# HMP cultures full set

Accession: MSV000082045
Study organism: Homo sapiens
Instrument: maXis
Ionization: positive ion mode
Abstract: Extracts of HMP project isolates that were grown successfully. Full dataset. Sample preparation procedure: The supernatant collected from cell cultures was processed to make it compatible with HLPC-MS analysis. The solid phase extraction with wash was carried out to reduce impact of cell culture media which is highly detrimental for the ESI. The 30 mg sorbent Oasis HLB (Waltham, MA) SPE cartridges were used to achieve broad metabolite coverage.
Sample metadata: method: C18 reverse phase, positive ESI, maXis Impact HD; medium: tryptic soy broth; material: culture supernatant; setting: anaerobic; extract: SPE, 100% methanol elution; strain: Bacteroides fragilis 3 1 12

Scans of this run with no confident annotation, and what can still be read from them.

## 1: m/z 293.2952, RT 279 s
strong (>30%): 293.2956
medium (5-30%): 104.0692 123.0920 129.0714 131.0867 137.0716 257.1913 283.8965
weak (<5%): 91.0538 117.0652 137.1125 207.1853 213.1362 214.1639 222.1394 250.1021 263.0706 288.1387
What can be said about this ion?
Low-mass fragments fit 123.0920 C7H11N2+, 91.0538 C7H7+. No formula scored well. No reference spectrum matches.

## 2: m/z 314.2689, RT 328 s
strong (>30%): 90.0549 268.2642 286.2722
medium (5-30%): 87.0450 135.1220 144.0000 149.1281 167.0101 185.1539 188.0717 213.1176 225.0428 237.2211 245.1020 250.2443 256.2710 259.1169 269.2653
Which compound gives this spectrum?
The ion is C18H36NO3+. Some main peaks are unassigned, so the spectrum may be mixed.

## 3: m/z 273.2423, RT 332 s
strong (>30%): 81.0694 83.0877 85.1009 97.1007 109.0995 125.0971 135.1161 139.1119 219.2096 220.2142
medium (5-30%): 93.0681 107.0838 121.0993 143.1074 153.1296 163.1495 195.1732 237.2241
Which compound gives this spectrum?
The ion is C16H33O3+. Another ion of the same compound would help confirm this.

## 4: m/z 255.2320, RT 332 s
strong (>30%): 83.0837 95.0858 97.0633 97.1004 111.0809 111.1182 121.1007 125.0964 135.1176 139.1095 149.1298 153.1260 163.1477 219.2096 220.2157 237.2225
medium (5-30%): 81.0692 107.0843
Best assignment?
The ion is C16H31O2+.

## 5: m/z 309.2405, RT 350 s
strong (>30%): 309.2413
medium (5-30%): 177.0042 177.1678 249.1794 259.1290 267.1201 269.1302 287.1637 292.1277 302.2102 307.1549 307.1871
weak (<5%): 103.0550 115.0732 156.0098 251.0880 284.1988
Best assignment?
The ion is C17H34NaO3+. Another ion of the same compound would help confirm this.

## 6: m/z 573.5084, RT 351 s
strong (>30%): 233.2290 251.2356 [C17H31O+] 269.2467 [C17H33O2+]
medium (5-30%): 81.0696 [C6H9+] 85.1016 [C6H13+] 97.0640 [C6H9O+] 97.1014 [C7H13+] 135.1174 [C10H15+] 139.1147 149.1334 153.1272 [C10H17O+] 177.1644 [C13H21+] 181.1614 185.1531 [C11H21O2+] 199.1696 [C12H23O2+] 213.1852 [C13H25O2+] 252.2360 270.2520
Annotation?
Best ion formula, uncertain: C34H69O6+. (p = 0.60)

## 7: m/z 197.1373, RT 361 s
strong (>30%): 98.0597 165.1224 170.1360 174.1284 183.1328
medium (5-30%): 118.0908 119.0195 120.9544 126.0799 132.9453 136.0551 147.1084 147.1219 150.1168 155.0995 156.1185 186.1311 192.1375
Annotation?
Low-mass fragments fit 165.1224 C6H17N2O3+. No formula scored well. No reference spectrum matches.

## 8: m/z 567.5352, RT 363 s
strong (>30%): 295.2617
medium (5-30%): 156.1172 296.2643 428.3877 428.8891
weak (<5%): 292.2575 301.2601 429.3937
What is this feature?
Candidate ion formulas, none certain: C36H71O4+, score 0.43. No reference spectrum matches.

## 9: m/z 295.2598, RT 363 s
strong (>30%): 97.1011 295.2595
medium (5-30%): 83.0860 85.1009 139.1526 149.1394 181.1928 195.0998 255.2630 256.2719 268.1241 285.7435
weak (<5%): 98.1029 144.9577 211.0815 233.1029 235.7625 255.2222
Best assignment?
Low-mass fragments fit 85.1009 C6H13+, 83.0860 C6H11+. No formula scored well. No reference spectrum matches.

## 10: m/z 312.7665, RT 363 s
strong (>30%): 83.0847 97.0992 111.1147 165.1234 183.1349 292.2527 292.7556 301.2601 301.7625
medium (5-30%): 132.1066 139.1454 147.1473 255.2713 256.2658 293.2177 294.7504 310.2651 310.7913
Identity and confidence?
Low-mass fragments fit 83.0847 C6H11+. No formula scored well. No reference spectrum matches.

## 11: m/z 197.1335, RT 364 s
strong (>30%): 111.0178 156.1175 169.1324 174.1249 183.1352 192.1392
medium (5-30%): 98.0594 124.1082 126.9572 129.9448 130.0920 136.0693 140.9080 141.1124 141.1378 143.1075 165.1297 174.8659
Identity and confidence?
No formula scored well. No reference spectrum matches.

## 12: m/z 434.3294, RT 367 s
strong (>30%): 120.0805 [C8H10N+] 166.0861 [C9H12NO2+]
medium (5-30%): 83.0879 167.0902 370.3159 416.3172 [C26H42NO3+] 416.3713
What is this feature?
C26H44NO4+; most likely C26H43NO4 as [M+H]+. No structure assigned. (p = 0.82)

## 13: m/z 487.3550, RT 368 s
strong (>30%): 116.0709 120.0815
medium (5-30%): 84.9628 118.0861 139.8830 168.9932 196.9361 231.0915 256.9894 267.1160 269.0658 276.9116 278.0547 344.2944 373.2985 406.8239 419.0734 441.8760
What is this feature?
Low-mass fragments fit 120.0815 C8H10N+, 118.0861 C5H12NO2+, 116.0709 C5H10NO2+. Candidate ion formulas, none certain: C26H51N2O4S+, score 0.09. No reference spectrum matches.

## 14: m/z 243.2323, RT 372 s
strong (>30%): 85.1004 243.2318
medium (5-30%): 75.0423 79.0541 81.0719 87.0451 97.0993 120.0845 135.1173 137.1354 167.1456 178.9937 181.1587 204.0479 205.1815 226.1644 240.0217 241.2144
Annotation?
Low-mass fragments fit 85.1004 C6H13+. No formula scored well. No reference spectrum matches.

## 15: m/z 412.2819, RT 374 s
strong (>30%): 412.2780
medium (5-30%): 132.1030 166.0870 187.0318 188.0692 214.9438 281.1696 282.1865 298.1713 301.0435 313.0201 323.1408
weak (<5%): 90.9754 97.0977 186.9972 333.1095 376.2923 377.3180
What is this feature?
The ion is C24H39NNaO3+. Another ion of the same compound would help confirm this.
